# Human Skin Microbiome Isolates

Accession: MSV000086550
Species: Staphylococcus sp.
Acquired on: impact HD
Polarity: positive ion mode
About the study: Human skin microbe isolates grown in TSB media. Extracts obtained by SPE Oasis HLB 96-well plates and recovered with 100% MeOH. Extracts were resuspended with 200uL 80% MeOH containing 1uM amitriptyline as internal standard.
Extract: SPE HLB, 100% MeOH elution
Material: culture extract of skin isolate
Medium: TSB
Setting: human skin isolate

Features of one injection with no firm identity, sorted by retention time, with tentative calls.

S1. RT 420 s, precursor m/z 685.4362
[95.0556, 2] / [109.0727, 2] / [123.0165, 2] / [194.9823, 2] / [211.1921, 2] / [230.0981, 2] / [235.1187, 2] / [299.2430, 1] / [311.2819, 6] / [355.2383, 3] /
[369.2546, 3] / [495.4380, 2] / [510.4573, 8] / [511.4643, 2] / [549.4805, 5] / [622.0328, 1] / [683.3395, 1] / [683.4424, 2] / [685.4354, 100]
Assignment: The ion is C42H63NaO4P+. Another ion of the same compound would help confirm this.

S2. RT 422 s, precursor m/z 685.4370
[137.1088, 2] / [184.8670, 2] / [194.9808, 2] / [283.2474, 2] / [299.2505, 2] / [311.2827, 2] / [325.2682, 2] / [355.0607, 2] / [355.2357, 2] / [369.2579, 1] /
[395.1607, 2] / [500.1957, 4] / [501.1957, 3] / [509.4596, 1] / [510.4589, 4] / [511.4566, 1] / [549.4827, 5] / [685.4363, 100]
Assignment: Ion formula probably C37H67O7P2+. This scan alone may not settle the call.

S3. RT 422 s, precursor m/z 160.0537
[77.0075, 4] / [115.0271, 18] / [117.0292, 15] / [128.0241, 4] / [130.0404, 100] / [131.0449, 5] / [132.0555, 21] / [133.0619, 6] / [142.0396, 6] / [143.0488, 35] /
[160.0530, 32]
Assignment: No confident match or formula.

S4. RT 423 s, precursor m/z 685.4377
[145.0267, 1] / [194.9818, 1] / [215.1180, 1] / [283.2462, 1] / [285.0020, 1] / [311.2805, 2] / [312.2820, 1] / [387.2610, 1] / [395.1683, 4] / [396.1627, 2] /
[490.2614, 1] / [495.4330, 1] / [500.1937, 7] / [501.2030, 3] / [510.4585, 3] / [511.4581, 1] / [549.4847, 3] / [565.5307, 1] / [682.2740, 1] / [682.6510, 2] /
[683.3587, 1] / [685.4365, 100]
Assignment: Ion formula probably C37H67O7P2+. This scan alone may not settle the call.

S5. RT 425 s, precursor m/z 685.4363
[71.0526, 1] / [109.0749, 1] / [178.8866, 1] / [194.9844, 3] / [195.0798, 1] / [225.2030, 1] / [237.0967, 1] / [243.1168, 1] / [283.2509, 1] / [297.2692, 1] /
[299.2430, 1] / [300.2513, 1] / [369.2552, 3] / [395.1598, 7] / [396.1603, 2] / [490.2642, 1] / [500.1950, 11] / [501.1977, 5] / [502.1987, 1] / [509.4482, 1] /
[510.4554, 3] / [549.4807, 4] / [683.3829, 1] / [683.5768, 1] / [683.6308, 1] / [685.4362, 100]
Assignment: Ion formula probably C37H67O7P2+. This scan alone may not settle the call.

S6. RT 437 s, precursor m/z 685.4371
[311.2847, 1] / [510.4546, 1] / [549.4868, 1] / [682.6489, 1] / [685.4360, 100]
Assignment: Ion formula probably C37H67O7P2+. This scan alone may not settle the call.
Assigned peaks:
m/z 549.4868 C35H65O4+ loss of C2H2O3P2
m/z 685.4360 precursor

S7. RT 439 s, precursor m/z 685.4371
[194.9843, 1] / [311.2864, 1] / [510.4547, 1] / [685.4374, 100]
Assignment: Ion formula probably C37H67O7P2+. This scan alone may not settle the call.

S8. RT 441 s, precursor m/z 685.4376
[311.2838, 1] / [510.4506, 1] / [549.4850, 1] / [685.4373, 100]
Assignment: Ion formula probably C37H67O7P2+. This scan alone may not settle the call.
